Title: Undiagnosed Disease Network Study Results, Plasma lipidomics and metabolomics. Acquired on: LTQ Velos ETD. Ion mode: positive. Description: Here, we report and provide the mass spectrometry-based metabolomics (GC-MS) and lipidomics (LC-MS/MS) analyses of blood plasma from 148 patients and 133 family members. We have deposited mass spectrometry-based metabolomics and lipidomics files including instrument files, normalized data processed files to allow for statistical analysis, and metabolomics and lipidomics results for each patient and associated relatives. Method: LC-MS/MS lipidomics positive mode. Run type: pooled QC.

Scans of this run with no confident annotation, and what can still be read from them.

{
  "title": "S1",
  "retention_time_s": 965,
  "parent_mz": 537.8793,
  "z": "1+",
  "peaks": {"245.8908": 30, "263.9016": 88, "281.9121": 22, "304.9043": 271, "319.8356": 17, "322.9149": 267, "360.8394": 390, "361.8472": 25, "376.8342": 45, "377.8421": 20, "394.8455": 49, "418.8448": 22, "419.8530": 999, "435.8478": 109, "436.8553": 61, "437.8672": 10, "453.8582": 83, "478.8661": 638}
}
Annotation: Likely inorganic or metal-containing ion. Confidence 0.80.

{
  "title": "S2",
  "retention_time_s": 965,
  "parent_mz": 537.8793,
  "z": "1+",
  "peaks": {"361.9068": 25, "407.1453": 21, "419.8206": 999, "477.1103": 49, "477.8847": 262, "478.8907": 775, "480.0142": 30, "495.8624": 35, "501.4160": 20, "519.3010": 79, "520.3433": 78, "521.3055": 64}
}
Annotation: Likely inorganic or metal-containing ion. Confidence 0.65.

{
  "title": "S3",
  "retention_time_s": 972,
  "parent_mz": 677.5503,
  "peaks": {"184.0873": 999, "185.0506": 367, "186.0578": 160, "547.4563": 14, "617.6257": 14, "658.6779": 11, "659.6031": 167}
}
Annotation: Best ion formula, uncertain: C37H76N2O6P+. The selected precursor is its M+2 isotope peak.

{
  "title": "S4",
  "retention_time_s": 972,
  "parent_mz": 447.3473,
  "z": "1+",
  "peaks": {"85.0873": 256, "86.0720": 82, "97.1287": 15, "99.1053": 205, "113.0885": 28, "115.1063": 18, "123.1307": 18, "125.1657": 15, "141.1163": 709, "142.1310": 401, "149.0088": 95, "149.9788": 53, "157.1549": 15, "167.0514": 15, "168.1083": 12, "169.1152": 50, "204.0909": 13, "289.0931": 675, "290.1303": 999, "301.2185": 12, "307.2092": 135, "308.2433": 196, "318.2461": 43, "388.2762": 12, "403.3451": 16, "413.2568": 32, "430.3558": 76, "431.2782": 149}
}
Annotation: Best ion formula, uncertain: C28H47O4+. A better scan would help confirm this. Some main peaks are unassigned, so the spectrum may be mixed.

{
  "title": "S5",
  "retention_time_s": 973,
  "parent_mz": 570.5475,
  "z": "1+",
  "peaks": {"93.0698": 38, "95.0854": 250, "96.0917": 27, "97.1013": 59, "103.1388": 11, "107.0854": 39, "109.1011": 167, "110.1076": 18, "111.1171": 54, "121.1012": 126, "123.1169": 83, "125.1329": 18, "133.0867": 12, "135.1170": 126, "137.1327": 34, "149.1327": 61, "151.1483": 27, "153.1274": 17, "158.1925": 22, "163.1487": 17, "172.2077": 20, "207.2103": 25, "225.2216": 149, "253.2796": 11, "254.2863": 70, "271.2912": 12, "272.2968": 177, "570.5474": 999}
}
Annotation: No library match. No confident formula. Fragments with one fitting formula: 163.1487 C12H19+, 151.1483 C11H19+, 149.1327 C11H17+, 137.1327 C10H17+, 135.1170 C10H15+, 125.1329 C9H17+, 123.1169 C9H15+, 121.1012 C9H13+, 111.1171 C8H15+, 109.1011 C8H13+, 107.0854 C8H11+, 97.1013 C7H13+, 95.0854 C7H11+, 93.0698 C7H9+.

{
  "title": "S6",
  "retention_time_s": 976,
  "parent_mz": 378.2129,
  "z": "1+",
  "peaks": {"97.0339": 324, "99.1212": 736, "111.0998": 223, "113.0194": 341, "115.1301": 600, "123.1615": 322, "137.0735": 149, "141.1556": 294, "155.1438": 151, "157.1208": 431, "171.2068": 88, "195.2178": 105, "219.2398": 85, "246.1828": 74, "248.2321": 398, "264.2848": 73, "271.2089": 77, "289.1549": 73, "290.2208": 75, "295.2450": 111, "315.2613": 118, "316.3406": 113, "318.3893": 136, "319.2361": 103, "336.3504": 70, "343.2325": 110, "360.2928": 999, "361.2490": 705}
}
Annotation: Best ion formula, uncertain: C17H32NO8+. A better scan would help confirm this.

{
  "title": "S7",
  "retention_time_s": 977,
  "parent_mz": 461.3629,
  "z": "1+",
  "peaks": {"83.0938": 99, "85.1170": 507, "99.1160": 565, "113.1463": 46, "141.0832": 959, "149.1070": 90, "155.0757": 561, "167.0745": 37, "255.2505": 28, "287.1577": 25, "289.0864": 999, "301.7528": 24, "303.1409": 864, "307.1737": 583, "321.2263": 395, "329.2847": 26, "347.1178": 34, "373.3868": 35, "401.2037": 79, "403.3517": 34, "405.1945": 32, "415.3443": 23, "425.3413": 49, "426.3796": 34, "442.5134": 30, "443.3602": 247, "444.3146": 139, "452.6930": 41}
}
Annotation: The ion is C29H49O4+. A better scan would help confirm this. Some main peaks are unassigned, so the spectrum may be mixed.

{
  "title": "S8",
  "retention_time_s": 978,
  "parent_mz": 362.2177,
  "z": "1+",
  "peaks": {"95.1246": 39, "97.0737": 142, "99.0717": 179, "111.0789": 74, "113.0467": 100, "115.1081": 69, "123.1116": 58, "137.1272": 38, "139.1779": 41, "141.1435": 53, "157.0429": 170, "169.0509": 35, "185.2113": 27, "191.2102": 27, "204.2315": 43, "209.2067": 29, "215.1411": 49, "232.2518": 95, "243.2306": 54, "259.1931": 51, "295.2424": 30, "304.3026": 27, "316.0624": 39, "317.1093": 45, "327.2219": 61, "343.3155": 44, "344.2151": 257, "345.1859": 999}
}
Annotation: The ion is C17H32NO7+. A better scan would help confirm this.

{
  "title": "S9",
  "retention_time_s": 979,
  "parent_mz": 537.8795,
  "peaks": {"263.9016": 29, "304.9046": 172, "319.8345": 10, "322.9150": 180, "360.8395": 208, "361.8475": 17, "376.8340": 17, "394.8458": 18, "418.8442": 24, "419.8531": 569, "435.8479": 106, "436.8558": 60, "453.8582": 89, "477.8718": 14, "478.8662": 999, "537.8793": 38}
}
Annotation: Likely inorganic or metal-containing ion. Confidence 0.80.

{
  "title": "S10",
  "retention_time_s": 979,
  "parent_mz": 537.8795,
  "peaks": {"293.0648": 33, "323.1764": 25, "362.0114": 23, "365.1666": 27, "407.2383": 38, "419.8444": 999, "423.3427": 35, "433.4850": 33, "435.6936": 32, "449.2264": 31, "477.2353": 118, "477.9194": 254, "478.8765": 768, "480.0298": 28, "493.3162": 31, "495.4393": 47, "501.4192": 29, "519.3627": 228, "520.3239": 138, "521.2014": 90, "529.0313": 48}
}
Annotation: Likely inorganic or metal-containing ion. A better scan would help confirm this. Confidence 0.78.

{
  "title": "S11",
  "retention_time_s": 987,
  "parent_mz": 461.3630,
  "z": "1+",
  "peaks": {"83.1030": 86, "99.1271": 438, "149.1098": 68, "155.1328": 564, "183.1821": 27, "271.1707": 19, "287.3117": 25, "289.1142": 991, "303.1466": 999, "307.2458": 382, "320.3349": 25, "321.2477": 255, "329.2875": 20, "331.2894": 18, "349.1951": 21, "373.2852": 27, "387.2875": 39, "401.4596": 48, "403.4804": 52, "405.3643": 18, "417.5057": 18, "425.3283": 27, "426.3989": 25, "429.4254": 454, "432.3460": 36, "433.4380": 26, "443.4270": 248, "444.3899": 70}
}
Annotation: Best ion formula, uncertain: C29H49O4+. A better scan would help confirm this. Some main peaks are unassigned, so the spectrum may be mixed.

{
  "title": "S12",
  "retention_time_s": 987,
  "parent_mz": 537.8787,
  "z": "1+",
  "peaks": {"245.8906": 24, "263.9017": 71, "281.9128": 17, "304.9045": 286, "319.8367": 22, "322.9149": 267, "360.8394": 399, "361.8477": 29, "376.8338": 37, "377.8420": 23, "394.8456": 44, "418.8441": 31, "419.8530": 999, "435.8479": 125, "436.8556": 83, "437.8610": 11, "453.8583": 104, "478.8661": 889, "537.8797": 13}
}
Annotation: Likely inorganic or metal-containing ion. Confidence 0.80.

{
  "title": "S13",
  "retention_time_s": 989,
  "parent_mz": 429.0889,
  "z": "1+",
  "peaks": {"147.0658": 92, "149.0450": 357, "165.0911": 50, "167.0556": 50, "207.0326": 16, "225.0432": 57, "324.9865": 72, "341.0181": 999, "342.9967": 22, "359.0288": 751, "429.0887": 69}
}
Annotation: Likely siloxane background ion. Confidence 0.95.

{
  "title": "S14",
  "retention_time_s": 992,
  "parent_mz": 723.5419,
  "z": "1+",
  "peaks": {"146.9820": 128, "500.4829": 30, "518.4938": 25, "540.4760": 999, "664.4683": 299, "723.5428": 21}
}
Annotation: A weak lead: SM 34:2;O2, C39H77N2O6P, [M+Na]+. Confidence 0.54.
Peak assignments: m/z 723.5428 precursor | m/z 664.4683 C36H68NNaO6P+ (C3H9N lost) | m/z 146.9820 C2H5NaO4P+

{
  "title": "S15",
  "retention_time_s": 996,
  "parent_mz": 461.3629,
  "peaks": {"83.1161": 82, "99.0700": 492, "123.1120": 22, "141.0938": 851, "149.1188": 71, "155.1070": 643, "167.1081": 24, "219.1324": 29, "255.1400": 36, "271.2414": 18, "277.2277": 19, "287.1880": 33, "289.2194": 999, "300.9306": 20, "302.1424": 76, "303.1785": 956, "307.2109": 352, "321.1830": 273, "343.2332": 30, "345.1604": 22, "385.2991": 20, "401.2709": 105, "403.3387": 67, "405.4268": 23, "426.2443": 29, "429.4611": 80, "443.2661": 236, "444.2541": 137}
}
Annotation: The ion is C29H49O4+. A better scan would help confirm this. Some main peaks are unassigned, so the spectrum may be mixed.

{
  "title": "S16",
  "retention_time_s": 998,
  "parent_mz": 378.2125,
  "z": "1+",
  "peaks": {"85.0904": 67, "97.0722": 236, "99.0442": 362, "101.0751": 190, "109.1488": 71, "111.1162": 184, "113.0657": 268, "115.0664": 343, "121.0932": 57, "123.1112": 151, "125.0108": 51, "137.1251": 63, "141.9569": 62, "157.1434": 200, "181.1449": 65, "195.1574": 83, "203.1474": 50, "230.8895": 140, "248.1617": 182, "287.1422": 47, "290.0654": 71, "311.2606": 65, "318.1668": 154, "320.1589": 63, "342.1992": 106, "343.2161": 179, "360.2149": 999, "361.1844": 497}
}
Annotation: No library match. No confident formula. Fragments with one fitting formula: 111.1162 C8H15+, 99.0442 C5H7O2+.

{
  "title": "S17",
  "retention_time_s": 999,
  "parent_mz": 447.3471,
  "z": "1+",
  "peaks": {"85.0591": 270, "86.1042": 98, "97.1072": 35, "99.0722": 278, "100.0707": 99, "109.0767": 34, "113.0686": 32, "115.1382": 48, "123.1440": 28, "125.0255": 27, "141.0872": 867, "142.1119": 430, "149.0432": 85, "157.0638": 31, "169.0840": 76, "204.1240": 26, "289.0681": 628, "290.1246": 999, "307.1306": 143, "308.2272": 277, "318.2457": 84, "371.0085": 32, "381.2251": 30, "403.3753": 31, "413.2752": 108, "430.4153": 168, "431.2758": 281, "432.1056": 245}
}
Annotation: Best ion formula, uncertain: C28H47O4+. A better scan would help confirm this. Some main peaks are unassigned, so the spectrum may be mixed.

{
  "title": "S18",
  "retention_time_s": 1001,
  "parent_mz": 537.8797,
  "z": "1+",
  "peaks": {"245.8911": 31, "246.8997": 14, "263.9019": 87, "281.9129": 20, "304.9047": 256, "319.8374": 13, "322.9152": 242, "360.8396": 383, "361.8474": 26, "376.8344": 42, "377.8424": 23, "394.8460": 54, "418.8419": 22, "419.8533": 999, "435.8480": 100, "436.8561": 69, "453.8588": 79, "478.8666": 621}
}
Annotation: Likely inorganic or metal-containing ion. Confidence 0.80.

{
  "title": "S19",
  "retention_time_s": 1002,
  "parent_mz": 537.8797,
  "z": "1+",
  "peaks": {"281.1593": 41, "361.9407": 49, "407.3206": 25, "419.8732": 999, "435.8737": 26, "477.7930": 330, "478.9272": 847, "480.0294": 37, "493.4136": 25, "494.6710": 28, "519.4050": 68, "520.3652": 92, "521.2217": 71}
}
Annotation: Likely inorganic or metal-containing ion. Confidence 0.65.
